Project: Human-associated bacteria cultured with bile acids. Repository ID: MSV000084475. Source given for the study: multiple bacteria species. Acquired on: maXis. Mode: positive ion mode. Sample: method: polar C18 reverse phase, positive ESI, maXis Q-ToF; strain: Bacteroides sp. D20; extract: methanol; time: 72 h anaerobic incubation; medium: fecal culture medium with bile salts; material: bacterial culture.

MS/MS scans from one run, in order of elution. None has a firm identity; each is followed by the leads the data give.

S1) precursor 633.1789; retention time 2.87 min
85.0270  0.02 "C2H6NaO2+"
86.0968  0.02
129.0548  0.02 "C6H9O3+"
153.0202  0.03
158.9951  0.02
175.0027  0.02
241.0716  0.02 "C11H13O6+"
295.0473  0.02 "C13H11O8+"
303.0852  0.12
303.1296  0.02 "C10H23O10+"
325.0717  0.05 "C18H13O6+"
328.0611  0.01
331.0989  0.19
332.1044  0.04
345.0969  0.01
377.0508  0.03
395.0650  0.02
465.0986  0.02 "C19H22NaO12+"
483.1093  0.08 "C19H24NaO13+"
484.1189  0.02
487.1185  0.03 "C22H24NaO11+"
633.1792  1.00 "C28H34NaO15+ (precursor)"
Identity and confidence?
[M+Na]+ of C28H34O15; probably Hesperidin, COc1ccc(C2CC(=O)c3c(O)cc(OC4OC(COC5OC(C)C(O)C(O)C5O)C(O)C(O)C4O)cc3O2)cc1O or a near isomer.
Structure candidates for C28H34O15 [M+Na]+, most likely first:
Hesperidin, COc1ccc(C2CC(=O)c3c(O)cc(OC4OC(COC5OC(C)C(O)C(O)C5O)C(O)C(O)C4O)cc3O2)cc1O (0.28)
Neohesperidin, COc1ccc(C2CC(=O)c3c(O)cc(OC4OC(CO)C(O)C(O)C4OC4OC(C)C(O)C(O)C4O)cc3O2)cc1O (0.10)
COc1cc(C2CC(=O)c3c(O)cc(OC4OC(CO)C(O)C(O)C4OC4OC(C)C(O)C(O)C4O)cc3O2)ccc1O (0.04)
not listed (0.58)

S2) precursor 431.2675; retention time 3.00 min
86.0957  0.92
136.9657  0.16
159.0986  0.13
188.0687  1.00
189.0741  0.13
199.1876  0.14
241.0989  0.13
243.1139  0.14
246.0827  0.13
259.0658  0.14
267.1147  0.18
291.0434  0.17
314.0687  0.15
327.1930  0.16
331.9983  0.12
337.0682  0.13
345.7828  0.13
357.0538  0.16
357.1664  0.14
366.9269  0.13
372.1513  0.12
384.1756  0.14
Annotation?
Best ion formula, uncertain: C23H35N4O4+. A better scan would help confirm this. Some main peaks are unassigned, so the spectrum may be mixed.

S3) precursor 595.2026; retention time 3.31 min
85.0300  0.17
135.0796  0.07 "C9H11O+"
153.0198  0.17
154.0217  0.08
176.0947  0.03
246.0486  0.07
263.0550  0.09 "C13H11O6+"
287.0934  1.00 "C16H15O5+"
288.1012  0.11 "C16H16O5+•"
323.0660  0.03
337.1233  0.04
442.7761  0.04
466.9701  0.04
Best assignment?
Likely formula C28H34O14 ([M+H]+, ion C28H35O14+). Class: Flavonoids.
